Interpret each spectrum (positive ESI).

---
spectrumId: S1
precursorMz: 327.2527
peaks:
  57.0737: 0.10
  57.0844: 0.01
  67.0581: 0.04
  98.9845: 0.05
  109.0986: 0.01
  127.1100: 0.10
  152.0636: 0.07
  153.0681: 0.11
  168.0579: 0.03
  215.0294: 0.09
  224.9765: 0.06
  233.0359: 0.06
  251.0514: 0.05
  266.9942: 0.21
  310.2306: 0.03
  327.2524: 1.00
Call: Ion formula probably C19H35O4+. The call may need more than this one scan. RT 7.0 min.

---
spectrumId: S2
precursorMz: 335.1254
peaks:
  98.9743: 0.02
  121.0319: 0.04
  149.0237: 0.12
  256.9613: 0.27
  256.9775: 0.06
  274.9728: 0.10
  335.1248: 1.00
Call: Ion formula probably C19H20NaO4+. RT 7.0 min.

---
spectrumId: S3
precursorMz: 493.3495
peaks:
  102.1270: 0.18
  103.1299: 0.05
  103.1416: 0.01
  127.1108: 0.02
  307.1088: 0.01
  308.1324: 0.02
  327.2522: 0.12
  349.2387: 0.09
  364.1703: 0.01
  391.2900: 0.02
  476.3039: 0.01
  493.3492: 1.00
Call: Ion formula C27H50NaO6+; adduct and structure open. This scan alone may not settle the call. RT 7.0 min.

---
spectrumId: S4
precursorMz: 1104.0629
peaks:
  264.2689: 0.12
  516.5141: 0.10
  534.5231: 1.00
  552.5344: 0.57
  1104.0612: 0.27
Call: Ion formula probably C70H139N2O6+. Much of the strong signal is not assigned to this ion. RT 7.2 min.

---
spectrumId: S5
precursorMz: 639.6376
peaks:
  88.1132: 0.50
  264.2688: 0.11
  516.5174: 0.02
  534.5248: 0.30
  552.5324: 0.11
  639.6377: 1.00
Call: Formula candidates: C40H83N2O3+ (score 0.51, explains 65%). The first would be C40H82N2O3 as [M+H]+. Under C40H83N2O3+: fragment formulas: 552.5324 C35H70NO3+, 264.2688 C18H34N+, 88.1132 C5H14N+. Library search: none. RT 7.2 min.

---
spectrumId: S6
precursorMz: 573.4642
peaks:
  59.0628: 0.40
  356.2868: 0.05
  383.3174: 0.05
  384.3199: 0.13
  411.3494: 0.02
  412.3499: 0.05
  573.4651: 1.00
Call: Ion formula probably C35H66KO3+. Another ion of the same compound would help confirm this. RT 7.4 min.

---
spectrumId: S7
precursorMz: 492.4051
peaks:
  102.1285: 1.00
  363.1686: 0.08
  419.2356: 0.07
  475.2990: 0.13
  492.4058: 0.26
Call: Ion formula probably C30H54NO4+. This scan alone may not settle the call. RT 7.5 min.
Peak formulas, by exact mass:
  102.1285 C6H16N+
  492.4058 precursor

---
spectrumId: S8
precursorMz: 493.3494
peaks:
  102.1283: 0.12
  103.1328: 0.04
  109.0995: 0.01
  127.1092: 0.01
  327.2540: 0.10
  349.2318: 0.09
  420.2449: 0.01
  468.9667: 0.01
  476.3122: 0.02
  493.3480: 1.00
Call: Ion formula C27H50NaO6+; adduct and structure open. RT 7.5 min.

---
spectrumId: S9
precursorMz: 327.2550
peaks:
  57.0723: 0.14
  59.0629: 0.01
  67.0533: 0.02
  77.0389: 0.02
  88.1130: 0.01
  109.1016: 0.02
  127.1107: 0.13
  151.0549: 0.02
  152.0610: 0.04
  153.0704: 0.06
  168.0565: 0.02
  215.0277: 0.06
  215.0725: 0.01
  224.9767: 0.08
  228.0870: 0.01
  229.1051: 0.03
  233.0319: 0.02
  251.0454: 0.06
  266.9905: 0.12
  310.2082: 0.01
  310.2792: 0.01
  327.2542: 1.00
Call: Low-mass fragments fit 109.1016 C8H13+, 88.1130 C5H14N+, 77.0389 C6H5+. Formula: undetermined. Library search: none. RT 7.5 min.

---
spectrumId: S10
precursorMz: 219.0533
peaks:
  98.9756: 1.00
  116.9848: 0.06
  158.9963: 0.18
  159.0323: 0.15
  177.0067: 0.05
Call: Reads as metal adduct ion. RT 7.5 min.

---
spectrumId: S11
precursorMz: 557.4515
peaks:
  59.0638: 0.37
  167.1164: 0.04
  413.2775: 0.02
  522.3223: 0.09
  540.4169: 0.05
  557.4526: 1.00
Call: Ion formula C31H61N2O6+; adduct and structure open. Another ion of the same compound would help confirm this. RT 7.6 min.

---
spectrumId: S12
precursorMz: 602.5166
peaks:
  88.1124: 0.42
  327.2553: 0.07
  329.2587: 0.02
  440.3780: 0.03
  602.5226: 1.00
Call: Ion formula probably C35H70NO6+. Likely class: Glycerolipids. What was isolated is the M+2 isotope of that ion. RT 7.6 min.

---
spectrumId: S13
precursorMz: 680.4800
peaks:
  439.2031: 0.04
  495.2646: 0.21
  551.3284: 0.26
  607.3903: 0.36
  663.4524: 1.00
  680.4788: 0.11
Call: [M+NH4]+ of C42H63O4P; probably Tris(2,4-di-tert-butylphenyl)phosphate, CC(C)(C)c1ccc(OP(=O)(Oc2ccc(C(C)(C)C)cc2C(C)(C)C)Oc2ccc(C(C)(C)C)cc2C(C)(C)C)c(C(C)(C)C)c1 or a near isomer. RT 7.6 min.
Chance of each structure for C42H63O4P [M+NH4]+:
  Tris(2,4-di-tert-butylphenyl)phosphate, CC(C)(C)c1ccc(OP(=O)(Oc2ccc(C(C)(C)C)cc2C(C)(C)C)Oc2ccc(C(C)(C)C)cc2C(C)(C)C)c(C(C)(C)C)c1: 0.49
  tris(3,5-ditert-butylphenyl) phosphate, CC(C)(C)c1cc(OP(=O)(Oc2cc(C(C)(C)C)cc(C(C)(C)C)c2)Oc2cc(C(C)(C)C)cc(C(C)(C)C)c2)cc(C(C)(C)C)c1: 0.04
  none of these: 0.47
Peak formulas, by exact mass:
  439.2031 C26H32O4P+
  495.2646 C30H40O4P+ (C12H27N lost)
  551.3284 C34H48O4P+ (C8H19N lost)
  607.3903 C38H56O4P+ (C4H11N lost)
  663.4524 C42H64O4P+ (NH3 lost)
  680.4788 precursor

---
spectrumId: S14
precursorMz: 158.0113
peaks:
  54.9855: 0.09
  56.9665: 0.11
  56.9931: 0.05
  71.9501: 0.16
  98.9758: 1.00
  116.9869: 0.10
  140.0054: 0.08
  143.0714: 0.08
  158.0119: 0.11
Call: Reads as inorganic or metal-containing ion. RT 7.7 min.

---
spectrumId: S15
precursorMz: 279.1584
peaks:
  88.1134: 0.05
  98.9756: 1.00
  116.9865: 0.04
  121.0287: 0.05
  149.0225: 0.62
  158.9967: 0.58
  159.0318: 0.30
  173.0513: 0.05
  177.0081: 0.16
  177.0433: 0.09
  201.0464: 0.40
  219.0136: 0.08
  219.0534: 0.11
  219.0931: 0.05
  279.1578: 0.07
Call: Likely calcium adduct ion: CaC10H27N2O4+. RT 7.7 min.

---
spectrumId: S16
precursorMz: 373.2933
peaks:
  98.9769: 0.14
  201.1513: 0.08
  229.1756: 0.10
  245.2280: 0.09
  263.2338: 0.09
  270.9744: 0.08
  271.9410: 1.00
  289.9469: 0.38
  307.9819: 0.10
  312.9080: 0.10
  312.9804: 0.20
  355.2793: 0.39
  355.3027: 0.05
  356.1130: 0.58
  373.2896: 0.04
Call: Ion formula probably C21H41O5+. Much of the strong signal is not assigned to this ion. RT 7.8 min.

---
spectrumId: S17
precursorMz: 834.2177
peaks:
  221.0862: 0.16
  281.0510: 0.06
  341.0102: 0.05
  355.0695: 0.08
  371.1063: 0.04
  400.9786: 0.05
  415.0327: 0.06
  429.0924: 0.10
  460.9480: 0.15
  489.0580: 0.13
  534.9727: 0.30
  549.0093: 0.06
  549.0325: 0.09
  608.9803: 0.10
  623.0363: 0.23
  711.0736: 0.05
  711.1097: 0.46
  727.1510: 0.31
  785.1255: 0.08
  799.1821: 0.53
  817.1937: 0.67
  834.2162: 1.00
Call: Mass differences fit NH3 to 817.1937, H2O + NH3 to 799.1821. Formula: undetermined. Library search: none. RT 7.8 min.

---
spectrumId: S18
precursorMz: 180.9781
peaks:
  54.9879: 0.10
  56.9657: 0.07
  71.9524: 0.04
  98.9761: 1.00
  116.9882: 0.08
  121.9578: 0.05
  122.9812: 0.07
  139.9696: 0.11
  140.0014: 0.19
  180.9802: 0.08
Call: Reads as inorganic or metal-containing ion. RT 8.0 min.

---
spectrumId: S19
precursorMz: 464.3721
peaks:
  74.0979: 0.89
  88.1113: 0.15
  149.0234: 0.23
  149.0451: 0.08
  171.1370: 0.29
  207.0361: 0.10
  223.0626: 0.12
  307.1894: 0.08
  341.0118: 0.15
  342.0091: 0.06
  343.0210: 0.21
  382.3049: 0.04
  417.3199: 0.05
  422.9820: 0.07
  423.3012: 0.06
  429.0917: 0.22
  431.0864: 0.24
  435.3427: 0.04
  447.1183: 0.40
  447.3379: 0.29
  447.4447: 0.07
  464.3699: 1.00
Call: Ion formula probably C28H50NO4+. RT 8.0 min.

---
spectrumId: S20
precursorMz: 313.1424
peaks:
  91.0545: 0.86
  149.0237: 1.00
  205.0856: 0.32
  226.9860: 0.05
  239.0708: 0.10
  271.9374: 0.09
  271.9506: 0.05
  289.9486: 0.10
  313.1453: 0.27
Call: [M+H]+ of C19H20O4; probably Benzyl butyl phthalate, CCCCOC(=O)c1ccccc1C(=O)OCc1ccccc1 or a near isomer. RT 8.1 min.
Chance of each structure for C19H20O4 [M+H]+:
  Benzyl butyl phthalate, CCCCOC(=O)c1ccccc1C(=O)OCc1ccccc1: 0.44
  none of these: 0.56
Peak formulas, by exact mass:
  91.0545 C7H7+
  149.0237 C8H5O3+ (C11H16O lost)
  205.0856 C12H13O3+ (C7H8O lost)
  239.0708 C15H11O3+ (C4H10O lost)
  313.1453 precursor

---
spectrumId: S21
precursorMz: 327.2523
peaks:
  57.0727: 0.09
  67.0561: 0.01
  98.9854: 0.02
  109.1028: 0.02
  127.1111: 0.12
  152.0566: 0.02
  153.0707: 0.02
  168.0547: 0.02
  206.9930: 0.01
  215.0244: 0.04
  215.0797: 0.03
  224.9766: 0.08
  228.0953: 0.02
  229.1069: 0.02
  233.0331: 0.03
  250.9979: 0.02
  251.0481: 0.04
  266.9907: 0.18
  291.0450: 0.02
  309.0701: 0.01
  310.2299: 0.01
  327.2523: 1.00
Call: Ion formula probably C19H35O4+. Possibly formed in the source. RT 8.1 min.

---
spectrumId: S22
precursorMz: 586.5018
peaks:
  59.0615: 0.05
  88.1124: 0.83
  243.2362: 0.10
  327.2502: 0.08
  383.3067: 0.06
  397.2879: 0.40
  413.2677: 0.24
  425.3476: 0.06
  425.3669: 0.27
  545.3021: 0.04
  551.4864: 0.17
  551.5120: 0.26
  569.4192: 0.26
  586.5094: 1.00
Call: Low-mass fragments fit 88.1124 C5H14N+, 59.0615 C2H7N2+. Formula: undetermined. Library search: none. RT 8.1 min.

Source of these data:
Method: positive mode
Material: lipid standards
Run type: standard
Dataset: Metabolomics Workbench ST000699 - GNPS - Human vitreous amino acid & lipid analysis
Tags: Metabolomics Workbench, ST000699, MS analysis
